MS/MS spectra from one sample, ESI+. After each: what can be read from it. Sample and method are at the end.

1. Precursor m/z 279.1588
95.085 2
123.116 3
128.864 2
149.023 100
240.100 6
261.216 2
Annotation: Tentatively Dibutyl phthalate, CCCCOC(=O)c1ccccc1C(=O)OCCCC or a related isomer (C16H22O4, [M+H]+). Observed at 402 s.
Possible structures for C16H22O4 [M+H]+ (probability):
- Dibutyl phthalate, CCCCOC(=O)c1ccccc1C(=O)OCCCC, p=0.51
- Diisobutyl phthalate, CC(C)COC(=O)c1ccccc1C(=O)OCC(C)C, p=0.07
- MEHP, CCCCC(CC)COC(=O)c1ccccc1C(=O)O, p=0.05
- other, p=0.37
Peak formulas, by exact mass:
- 149.023 = C8H5O3+ (C8H18O lost)

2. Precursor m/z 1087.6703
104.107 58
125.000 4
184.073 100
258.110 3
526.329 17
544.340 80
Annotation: Ion formula probably C56H101N2O14P2+. Observed at 409 s.
Peak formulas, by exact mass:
- 104.107 = C5H14NO+
- 184.073 = C5H15NO4P+

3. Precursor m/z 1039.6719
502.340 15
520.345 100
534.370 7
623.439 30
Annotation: Ion formula probably C52H101N2O14P2+. This scan alone may not settle the call. Some main peaks are unassigned, so the spectrum may be mixed. Observed at 414 s.

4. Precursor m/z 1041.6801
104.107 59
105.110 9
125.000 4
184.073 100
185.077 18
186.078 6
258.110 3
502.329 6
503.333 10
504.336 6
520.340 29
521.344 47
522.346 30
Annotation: Ion formula probably C52H101N2O14P2+. The selected precursor is its M+2 isotope peak. Observed at 416 s.

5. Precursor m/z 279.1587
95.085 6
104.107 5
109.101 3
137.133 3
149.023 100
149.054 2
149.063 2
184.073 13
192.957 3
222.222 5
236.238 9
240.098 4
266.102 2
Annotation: Likely formula C16H22O4 ([M+H]+, ion C16H23O4+). Likely class: Benzene and substituted derivatives. This scan alone may not settle the call. Observed at 418 s.
Possible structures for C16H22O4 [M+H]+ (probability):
- Diisobutyl phthalate, CC(C)COC(=O)c1ccccc1C(=O)OCC(C)C, p=0.30
- Dibutyl phthalate, CCCCOC(=O)c1ccccc1C(=O)OCCCC, p=0.07
- Octyl hydrogen phthalate, CCCCCCCCOC(=O)c1ccccc1C(=O)O, p=0.05
- other, p=0.58
Peak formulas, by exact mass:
- 95.085 = C7H11+ (C9H12O4 lost)
- 149.023 = C8H5O3+ (C8H18O lost)
- 184.073 = C9H12O4+•

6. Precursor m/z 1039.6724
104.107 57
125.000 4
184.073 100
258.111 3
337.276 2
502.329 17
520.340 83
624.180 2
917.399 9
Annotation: Ion formula probably C52H101N2O14P2+. Observed at 424 s.
Peak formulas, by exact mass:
- 104.107 = C5H14NO+
- 184.073 = C5H15NO4P+
- 502.329 = C26H49NO6P+

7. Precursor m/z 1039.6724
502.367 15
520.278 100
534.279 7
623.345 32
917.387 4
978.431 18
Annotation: Ion formula probably C52H101N2O14P2+. This scan alone may not settle the call. Some main peaks are unassigned, so the spectrum may be mixed. Observed at 425 s.

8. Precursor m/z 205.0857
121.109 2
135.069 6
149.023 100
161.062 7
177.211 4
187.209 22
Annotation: Ion formula probably C12H13O3+. Observed at 428 s.
Peak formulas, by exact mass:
- 149.023 = C8H5O3+ (C4H8 lost)

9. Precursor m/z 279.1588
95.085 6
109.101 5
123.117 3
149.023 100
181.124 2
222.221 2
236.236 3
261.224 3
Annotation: Tentatively Dibutyl phthalate, CCCCOC(=O)c1ccccc1C(=O)OCCCC or a related isomer (C16H22O4, [M+H]+). Likely class: Benzene and substituted derivatives. Observed at 430 s.
Possible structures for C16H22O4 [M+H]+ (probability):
- Dibutyl phthalate, CCCCOC(=O)c1ccccc1C(=O)OCCCC, p=0.52
- Diisobutyl phthalate, CC(C)COC(=O)c1ccccc1C(=O)OCC(C)C, p=0.07
- MEHP, CCCCC(CC)COC(=O)c1ccccc1C(=O)O, p=0.05
- other, p=0.36
Peak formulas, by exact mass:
- 95.085 = C7H11+ (C9H12O4 lost)
- 109.101 = C8H13+ (C8H10O4 lost)
- 149.023 = C8H5O3+ (C8H18O lost)

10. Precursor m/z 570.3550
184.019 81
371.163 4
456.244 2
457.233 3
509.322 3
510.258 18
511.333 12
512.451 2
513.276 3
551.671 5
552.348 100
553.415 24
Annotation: Ion formula C30H53NO7P+; adduct and structure open. This scan alone may not settle the call. Some main peaks are unassigned, so the spectrum may be mixed. Observed at 432 s.

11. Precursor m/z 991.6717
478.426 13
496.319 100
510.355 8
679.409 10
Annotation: Ion formula probably C48H101N2O14P2+. This scan alone may not settle the call. Observed at 440 s.
Peak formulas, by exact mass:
- 478.426 = C30H56NO3+
- 510.355 = C25H53NO7P+
- 679.409 = C29H65N2O11P2+

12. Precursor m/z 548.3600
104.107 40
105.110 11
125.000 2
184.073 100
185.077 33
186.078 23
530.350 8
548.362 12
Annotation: A weak lead: LPC 20:3, C28H52NO7P, [M+H]+. The selected precursor is its M+2 isotope peak. Observed at 442 s.

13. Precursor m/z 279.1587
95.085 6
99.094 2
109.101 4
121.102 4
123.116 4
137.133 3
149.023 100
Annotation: Tentatively Dibutyl phthalate, CCCCOC(=O)c1ccccc1C(=O)OCCCC or a related isomer (C16H22O4, [M+H]+). Likely class: Benzene and substituted derivatives. Observed at 443 s.
Possible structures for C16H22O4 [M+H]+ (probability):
- Dibutyl phthalate, CCCCOC(=O)c1ccccc1C(=O)OCCCC, p=0.51
- Diisobutyl phthalate, CC(C)COC(=O)c1ccccc1C(=O)OCC(C)C, p=0.07
- MEHP, CCCCC(CC)COC(=O)c1ccccc1C(=O)O, p=0.05
- other, p=0.37
Peak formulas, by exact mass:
- 95.085 = C7H11+ (C9H12O4 lost)
- 149.023 = C8H5O3+ (C8H18O lost)

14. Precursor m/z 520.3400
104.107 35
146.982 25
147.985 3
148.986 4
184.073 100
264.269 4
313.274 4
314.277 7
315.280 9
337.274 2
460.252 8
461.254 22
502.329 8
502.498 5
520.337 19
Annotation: A weak lead: LPC 18:2, C26H50NO7P, [M+H]+. Observed at 444 s.
Peak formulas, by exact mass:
- 104.107 = C5H14NO+
- 184.073 = C5H15NO4P+
- 313.274 = C19H37O3+
- 502.329 = C26H49NO6P+ (H2O lost)
- 520.337 = C26H51NO7P+ (precursor)

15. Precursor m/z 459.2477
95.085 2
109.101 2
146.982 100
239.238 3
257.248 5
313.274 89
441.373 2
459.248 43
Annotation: Tentatively C=COP(=O)(O)OCC(O)COC(=O)CCCCCCCCCCCCCCC or a related isomer (C21H41O7P, [M+Na]+). Likely class: Glycerophospholipids. Observed at 445 s.
Possible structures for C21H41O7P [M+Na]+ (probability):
- C=COP(=O)(O)OCC(O)COC(=O)CCCCCCCCCCCCCCC, p=0.25
- CCCCCCCCCCCCCCCC(=O)OCC(O)COP1(=O)OCCO1 (in silico), p=0.10
- other, p=0.65
Peak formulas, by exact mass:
- 146.982 = C2H5NaO4P+
- 257.248 = C16H33O2+
- 313.274 = C19H37O3+ (C2H4NaO4P lost)
- 459.248 = C21H41NaO7P+ (precursor)

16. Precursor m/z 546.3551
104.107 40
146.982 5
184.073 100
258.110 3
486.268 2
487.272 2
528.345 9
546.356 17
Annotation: Probably LPC 20:3, C28H52NO7P, as [M+H]+. Observed at 450 s.
Peak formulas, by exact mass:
- 104.107 = C5H14NO+
- 184.073 = C5H15NO4P+
- 528.345 = C28H51NO6P+ (H2O lost)
- 546.356 = C28H53NO7P+ (precursor)

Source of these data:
Acquired on: LTQ Velos ETD
Method: LC-MS/MS lipidomics positive mode
Run type: pooled QC
Dataset: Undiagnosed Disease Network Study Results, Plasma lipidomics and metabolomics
